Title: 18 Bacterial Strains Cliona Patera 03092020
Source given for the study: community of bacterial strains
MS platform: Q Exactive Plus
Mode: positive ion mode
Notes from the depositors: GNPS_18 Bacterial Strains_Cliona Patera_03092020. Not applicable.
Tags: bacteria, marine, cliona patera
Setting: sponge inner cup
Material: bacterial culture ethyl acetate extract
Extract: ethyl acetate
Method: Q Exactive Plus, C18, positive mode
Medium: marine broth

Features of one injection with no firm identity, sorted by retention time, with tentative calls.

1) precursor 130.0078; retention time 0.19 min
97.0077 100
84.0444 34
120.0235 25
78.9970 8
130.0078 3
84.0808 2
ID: Probably not a sample metabolite as such: aluminium adduct ion, AlC3H5NO3+. (p = 0.52)

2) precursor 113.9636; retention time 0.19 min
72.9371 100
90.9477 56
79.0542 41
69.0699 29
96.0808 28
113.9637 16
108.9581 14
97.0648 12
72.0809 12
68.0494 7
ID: Probably not a sample metabolite as such: iron adduct ion, FeC2H4NO+. (p = 0.97)

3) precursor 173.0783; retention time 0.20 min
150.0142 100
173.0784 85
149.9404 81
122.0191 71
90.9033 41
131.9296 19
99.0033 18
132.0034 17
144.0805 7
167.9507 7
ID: Ion formula C6H14NaO4+; adduct and structure open. Another ion of the same compound would help confirm this. Much of the strong signal is not assigned to this ion.

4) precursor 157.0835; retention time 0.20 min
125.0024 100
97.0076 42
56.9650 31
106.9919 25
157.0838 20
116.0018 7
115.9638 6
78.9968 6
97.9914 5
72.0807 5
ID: Tentative composition C6H14NaO3+. A better scan would help confirm this. Much of the strong signal is not assigned to this ion.

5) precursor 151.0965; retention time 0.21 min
89.0597 100 C4H9O2+
128.0191 21
107.0856 11
100.0243 8
123.0804 8
105.0032 8
67.9496 7
146.0300 5
95.0854 5
81.0698 5
ID: [M+H]+ of C6H14O4; best candidate, uncertain: Triethylene glycol, OCCOCCOCCO. Class: Organooxygen compounds. (p = 0.54).
Candidates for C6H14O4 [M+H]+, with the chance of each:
- Triethylene glycol, OCCOCCOCCO (0.54)
- something else (0.46)

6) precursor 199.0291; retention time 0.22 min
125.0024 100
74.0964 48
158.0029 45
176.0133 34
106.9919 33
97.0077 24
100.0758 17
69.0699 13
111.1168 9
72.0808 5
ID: No formula scored well. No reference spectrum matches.

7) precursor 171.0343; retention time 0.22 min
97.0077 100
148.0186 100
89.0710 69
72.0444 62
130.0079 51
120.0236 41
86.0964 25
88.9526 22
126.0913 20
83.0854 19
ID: No formula scored well. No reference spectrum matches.

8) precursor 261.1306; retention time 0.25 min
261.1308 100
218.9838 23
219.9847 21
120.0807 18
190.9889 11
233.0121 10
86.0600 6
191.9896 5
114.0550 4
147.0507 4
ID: Low-mass fragments fit 120.0807 C8H10N+, 114.0550 C5H8NO2+, 86.0600 C4H8NO+. No formula scored well. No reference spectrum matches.

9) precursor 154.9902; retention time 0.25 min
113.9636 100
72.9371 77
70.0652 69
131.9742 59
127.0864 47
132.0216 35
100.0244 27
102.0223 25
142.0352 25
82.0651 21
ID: Probably not a sample metabolite as such: iron adduct ion, FeC4H7N2O+. A better scan would help confirm this. (p = 0.93)

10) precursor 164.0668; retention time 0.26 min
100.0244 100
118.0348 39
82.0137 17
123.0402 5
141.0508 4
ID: Probably not a sample metabolite as such: magnesium adduct ion, MgC6H10N3O+. (p = 0.56)

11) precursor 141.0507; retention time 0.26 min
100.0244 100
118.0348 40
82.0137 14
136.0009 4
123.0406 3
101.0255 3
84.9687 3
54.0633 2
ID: Probably not a sample metabolite as such: magnesium adduct ion, MgC4H9N2O2+. (p = 0.76)

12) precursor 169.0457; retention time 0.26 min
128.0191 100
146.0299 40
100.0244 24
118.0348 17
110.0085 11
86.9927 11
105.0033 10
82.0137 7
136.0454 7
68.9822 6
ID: Probably not a sample metabolite as such: magnesium adduct ion, MgC5H9N2O3+. (p = 0.93)

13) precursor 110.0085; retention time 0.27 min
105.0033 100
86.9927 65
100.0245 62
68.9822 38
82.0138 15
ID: Probably not a sample metabolite as such: magnesium adduct ion, MgC3H4NO2+. (p = 0.96)

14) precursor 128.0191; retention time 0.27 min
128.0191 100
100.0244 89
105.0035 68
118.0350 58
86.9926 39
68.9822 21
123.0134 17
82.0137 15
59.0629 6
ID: Probably not a sample metabolite as such: magnesium adduct ion, MgC3H6NO3+. (p = 0.73)

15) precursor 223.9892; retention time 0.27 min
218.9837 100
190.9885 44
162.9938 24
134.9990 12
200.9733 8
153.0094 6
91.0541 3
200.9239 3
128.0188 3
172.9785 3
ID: Reads as metal adduct ion. (p = 0.58)

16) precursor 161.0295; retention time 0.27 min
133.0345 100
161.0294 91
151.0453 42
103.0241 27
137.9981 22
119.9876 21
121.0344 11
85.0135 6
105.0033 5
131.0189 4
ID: Probably not a sample metabolite as such: magnesium adduct ion, MgC4H9O5+. A better scan would help confirm this. (p = 0.92)

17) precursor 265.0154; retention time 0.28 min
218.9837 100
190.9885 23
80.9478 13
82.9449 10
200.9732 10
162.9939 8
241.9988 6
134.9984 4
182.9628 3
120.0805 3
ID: Reads as inorganic or metal-containing ion. A better scan would help confirm this. (p = 0.78)

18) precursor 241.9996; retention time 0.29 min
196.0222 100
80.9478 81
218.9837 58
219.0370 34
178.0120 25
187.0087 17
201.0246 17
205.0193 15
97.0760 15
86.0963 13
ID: Reads as inorganic or metal-containing ion. A better scan would help confirm this. (p = 0.78)

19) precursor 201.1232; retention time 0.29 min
169.0971 100 C8H13N2O2+
201.1233 24 C9H17N2O3+ precursor
141.1021 21 C7H13N2O+
187.1075 17 C8H15N2O3+
109.0759 12 C6H9N2+
85.0760 10 C4H9N2+
112.0756 5 C6H10NO+
82.9448 4
139.0865 4
111.0915 4
ID: Tentative composition C9H17N2O3+. (p = 0.59)

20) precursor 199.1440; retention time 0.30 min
199.1437 100 C10H19N2O2+ precursor
139.1228 59 C8H15N2+
80.9478 18
97.0760 9 C5H9N2+
82.9448 9
70.0651 4 C4H8N+
85.0759 3 C4H9N2+
153.1388 3 C9H17N2+
167.1178 2
64.0158 2
ID: Likely formula C10H18N2O2 ([M+H]+, ion C10H19N2O2+). Class: Carboxylic acids and derivatives. (p = 0.73)

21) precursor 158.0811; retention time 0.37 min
98.0601 100 C5H8NO+
125.0025 53
70.0652 34 C4H8N+
84.9597 27
97.0077 25
106.9920 16
158.0808 9 C7H12NO3+ precursor
102.9703 7
126.0548 6 C6H8NO2+
116.0705 5 C5H10NO2+
ID: Likely formula C7H11NO3 ([M+H]+, ion C7H12NO3+). (p = 0.85)

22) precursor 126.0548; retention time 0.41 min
126.0549 100 C6H8NO2+ precursor
70.0652 62 C4H8N+
84.9597 21
69.0335 11 C4H5O+
98.0603 9 C5H8NO+
108.0444 6 C6H6NO+
68.0495 6 C4H6N+
86.0600 4
102.9704 3
110.0240 3 C5H4NO2+
ID: Likely formula C6H7NO2 ([M+H]+, ion C6H8NO2+). (p = 0.72)

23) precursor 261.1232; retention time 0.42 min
120.0807 100 C8H10N+
261.1236 66 C14H17N2O3+ precursor
86.0600 40 C4H8NO+
114.0549 15 C5H8NO2+
68.0495 15 C4H6N+
215.1181 11 C13H15N2O+
197.0919 9 C9H13N2O3+
170.0685 9
70.0651 7 C4H8N+
187.1230 6 C12H15N2+
ID: [M+H]+ of C14H16N2O3; probably cyclo(-L-Phe-D-6-Hyp), O=C1C(Cc2ccccc2)N=C(O)C2(O)CCCN12 or a near isomer. Class: Carboxylic acids and derivatives. (p = 0.72).
Candidates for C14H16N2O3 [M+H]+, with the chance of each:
- cyclo(Phe-4-Hyp), O=C1C(Cc2ccccc2)N=C(O)C2CC(O)CN12 (0.30)
- cyclo(-L-Phe-D-6-Hyp), O=C1C(Cc2ccccc2)N=C(O)C2(O)CCCN12 (0.22)
- O=C1NC(Cc2ccccc2)C(=O)N2CCC(O)C12 (0.08)
- 3S-hydroxylcyclo(S-Pro-S-Phe), O=C1NC(Cc2ccccc2)C(=O)N2C(O)CCC12 (0.06)
- something else (0.34)

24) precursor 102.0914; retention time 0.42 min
102.0914 100 C5H12NO+ precursor
84.0444 40
57.0701 23 C4H9+
60.0446 19 C2H6NO+
85.0648 6 C5H9O+
56.9650 4
84.0807 2 C5H10N+
79.0178 2
56.0497 2 C3H6N+
88.0231 1
ID: Ion formula C5H12NO+; adduct and structure open. (p = 0.98)

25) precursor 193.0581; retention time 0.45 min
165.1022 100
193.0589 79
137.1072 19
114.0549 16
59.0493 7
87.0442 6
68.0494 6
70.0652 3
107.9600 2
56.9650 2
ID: Ion formula C7H10N2NaO3+; adduct and structure open. Another ion of the same compound would help confirm this.

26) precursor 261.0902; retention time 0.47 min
120.0807 100 C8H10N+
86.0600 37 C4H8NO+
114.0548 15 C5H8NO2+
68.0495 15 C4H6N+
70.0651 11 C4H8N+
215.1180 10
261.0910 10 C10H17N2O4S+ precursor
170.0684 8
181.0970 7 C9H13N2O2+
233.1286 6
ID: Tentative composition C10H17N2O4S+. (p = 0.68)

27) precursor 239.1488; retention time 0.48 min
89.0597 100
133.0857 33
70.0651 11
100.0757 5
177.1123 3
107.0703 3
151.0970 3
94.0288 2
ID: Low-mass fragments fit 89.0597 C4H9O2+, 70.0651 C4H8N+. No formula scored well. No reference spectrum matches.

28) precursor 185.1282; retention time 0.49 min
185.1282 100 C9H17N2O2+ precursor
86.0964 90 C5H12N+
86.0600 66 C4H8NO+
153.0659 40
84.9596 33
140.1068 28 C8H14NO+
112.1119 22 C7H14N+
125.0708 19 C6H9N2O+
157.1336 19 C8H17N2O+
139.1228 18 C8H15N2+
ID: Tentative composition C9H17N2O2+. (p = 0.78)

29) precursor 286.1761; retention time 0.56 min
86.0600 100 C4H8NO+
170.1176 23 C9H16NO2+
286.1756 23 C13H24N3O4+ precursor
68.0495 4
110.0713 4
ID: Tentative composition C13H24N3O4+. (p = 0.51)

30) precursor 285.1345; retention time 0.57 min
285.1343 100 C15H17N4O2+ precursor
110.0711 78 C5H8N3+
212.1182 23 C13H14N3+
120.0806 22 C8H10N+
257.1393 18 C14H17N4O+
166.0610 15 C7H8N3O2+
82.0525 9
268.1078 8 C15H14N3O2+
83.0603 7 C4H7N2+
81.0447 3
ID: [M+H]+ of C15H16N4O2; probably CYCLO(-HIS-PHE), O=C1NC(Cc2cnc[nH]2)C(=O)NC1Cc1ccccc1 or a near isomer. Class: Carboxylic acids and derivatives. (p = 0.71).
Candidates, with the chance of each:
- CYCLO(-HIS-PHE), O=C1NC(Cc2cnc[nH]2)C(=O)NC1Cc1ccccc1 as [M+H]+ (0.71)
- Phe-his, NC(Cc1ccccc1)C(=O)NC(Cc1cnc[nH]1)C(=O)O as [M+H-H2O]+ (0.09)
- something else (0.20)
